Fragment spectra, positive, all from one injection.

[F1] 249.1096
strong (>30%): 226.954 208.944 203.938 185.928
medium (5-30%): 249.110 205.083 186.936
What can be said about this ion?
Reads as inorganic or metal-containing ion. Eluted at 3.6 min.

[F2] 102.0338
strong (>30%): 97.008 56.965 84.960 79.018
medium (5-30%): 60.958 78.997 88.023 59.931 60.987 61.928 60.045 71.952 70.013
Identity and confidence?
Tentative composition C7H4N+. Another ion of the same compound would help confirm this. Some main peaks are unassigned, so the spectrum may be mixed. Eluted at 3.6 min.

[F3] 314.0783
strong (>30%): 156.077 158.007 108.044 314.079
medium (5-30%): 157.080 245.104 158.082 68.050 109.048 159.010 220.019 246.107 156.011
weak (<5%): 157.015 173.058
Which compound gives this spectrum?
Fragments with one fitting formula: 156.077 C6H10N3O2+, 108.044 C6H6NO+, 68.050 C4H6N+. Eluted at 3.6 min.

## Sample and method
Species: Mus musculus
Instrument: Q Exactive
Preparation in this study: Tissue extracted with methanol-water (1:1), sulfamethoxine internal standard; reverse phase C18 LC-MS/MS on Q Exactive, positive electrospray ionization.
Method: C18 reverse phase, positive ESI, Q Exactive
Sex: female
Material: adrenal gland
Extract: methanol-water (1:1)
Data set: ABX 3D Mouse Plates 17-21
